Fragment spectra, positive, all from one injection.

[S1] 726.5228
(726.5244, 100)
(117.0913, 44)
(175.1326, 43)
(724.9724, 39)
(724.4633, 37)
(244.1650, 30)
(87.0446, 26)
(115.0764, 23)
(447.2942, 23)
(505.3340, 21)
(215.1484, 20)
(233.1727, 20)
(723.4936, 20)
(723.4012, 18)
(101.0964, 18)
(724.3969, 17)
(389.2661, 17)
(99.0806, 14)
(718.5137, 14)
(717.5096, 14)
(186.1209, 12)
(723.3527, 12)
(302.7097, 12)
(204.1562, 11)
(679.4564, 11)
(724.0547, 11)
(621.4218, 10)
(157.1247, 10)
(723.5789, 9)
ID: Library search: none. Formula: undetermined. Low-mass fragments fit 117.0913 C6H13O2+, 101.0964 C6H13O+, 99.0806 C6H11O+, 87.0446 C4H7O2+. RT 8.2 min.

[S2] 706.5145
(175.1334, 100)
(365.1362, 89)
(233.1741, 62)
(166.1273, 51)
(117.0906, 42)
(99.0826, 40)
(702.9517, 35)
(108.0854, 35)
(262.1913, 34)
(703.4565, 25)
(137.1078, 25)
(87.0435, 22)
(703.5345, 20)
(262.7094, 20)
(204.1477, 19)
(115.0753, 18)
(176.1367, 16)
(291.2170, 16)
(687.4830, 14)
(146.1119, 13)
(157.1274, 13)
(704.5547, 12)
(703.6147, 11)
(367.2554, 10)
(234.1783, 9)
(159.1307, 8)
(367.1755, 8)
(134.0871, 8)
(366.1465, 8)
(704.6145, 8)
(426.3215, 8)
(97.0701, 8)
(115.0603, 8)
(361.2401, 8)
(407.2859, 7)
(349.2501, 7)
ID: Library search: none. Formula: undetermined. Low-mass fragments fit 137.1078 C8H13N2+, 117.0906 C6H13O2+, 115.0753 C6H11O2+, 87.0435 C4H7O2+. RT 8.2 min.

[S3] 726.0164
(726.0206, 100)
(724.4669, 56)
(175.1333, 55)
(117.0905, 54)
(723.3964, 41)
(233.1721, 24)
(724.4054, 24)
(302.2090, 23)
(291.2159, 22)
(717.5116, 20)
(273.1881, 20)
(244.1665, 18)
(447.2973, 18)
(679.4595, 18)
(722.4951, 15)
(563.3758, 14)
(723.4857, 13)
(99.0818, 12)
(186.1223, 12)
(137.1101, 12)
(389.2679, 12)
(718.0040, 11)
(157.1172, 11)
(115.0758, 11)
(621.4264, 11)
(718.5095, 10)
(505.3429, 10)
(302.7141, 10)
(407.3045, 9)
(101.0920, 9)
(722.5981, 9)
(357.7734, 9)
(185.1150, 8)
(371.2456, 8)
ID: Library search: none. Formula: undetermined. Low-mass fragments fit 117.0905 C6H13O2+, 115.0758 C6H11O2+. RT 8.2 min.

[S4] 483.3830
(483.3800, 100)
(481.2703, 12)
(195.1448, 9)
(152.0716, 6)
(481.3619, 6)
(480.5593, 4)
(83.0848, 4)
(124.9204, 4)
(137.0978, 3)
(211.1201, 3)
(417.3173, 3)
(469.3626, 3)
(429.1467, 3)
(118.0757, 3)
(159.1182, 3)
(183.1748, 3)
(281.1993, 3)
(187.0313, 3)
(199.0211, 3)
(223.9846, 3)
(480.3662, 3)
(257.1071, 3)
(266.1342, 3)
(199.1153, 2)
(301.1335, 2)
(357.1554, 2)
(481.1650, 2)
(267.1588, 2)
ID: Ion formula probably C32H51O3+. This scan alone may not settle the call. RT 8.3 min.

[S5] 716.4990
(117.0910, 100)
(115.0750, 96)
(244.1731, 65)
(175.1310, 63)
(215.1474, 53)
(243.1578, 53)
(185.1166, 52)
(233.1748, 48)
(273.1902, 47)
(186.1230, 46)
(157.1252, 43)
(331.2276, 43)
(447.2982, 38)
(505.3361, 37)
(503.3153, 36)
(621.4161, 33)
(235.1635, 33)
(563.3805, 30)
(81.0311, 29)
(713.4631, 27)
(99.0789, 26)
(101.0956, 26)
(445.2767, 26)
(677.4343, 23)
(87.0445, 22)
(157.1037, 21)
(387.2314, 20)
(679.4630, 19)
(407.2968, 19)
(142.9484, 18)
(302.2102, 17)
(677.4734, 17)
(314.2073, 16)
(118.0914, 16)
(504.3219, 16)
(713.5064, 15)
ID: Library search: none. Formula: undetermined. Low-mass fragments fit 117.0910 C6H13O2+, 115.0750 C6H11O2+, 101.0956 C6H13O+, 87.0445 C4H7O2+. RT 8.3 min.

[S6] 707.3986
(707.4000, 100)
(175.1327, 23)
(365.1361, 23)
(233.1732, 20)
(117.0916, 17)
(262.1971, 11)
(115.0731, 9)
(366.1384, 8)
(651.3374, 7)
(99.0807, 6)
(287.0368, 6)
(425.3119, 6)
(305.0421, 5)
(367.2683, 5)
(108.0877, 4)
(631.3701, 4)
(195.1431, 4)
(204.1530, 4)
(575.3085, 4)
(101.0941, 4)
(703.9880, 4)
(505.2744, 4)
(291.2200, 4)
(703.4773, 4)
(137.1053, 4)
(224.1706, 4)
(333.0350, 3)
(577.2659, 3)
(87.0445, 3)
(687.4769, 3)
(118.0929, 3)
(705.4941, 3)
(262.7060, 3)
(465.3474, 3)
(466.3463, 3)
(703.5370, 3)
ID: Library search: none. Formula: undetermined. Low-mass fragments fit 99.0807 C6H11O+, 87.0445 C4H7O2+. RT 8.3 min.

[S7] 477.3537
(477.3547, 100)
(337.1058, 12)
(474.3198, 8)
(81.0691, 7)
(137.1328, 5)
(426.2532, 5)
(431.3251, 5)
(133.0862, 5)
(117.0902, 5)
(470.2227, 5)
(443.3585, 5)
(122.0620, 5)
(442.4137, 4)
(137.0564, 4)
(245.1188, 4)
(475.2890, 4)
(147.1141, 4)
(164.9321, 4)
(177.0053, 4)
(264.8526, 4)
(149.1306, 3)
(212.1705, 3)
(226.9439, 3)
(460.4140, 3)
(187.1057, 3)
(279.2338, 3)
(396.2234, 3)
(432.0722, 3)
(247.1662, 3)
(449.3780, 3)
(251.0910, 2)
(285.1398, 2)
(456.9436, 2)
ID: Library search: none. Formula: undetermined. Low-mass fragments fit 137.1328 C10H17+, 133.0862 C6H13O3+. RT 8.3 min.

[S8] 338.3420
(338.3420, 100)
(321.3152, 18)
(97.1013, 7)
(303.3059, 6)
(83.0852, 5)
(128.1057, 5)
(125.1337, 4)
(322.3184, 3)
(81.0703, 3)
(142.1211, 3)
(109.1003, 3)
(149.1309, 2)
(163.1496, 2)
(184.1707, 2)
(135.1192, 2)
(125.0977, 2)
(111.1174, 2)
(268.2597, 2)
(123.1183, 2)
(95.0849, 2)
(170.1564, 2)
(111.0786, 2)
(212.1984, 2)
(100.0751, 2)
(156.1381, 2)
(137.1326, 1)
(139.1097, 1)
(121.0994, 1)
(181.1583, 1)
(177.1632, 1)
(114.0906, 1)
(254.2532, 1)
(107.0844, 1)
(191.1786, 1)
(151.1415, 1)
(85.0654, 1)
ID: Ion formula C22H44NO+; adduct and structure open. This scan alone may not settle the call. RT 8.3 min.

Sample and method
Sample origin: Homo sapiens
Mass spectrometer: maXis
Material: feces
Data set: Danone fermentation study
Keywords: fecal, fermentation, fermented foods
Accession: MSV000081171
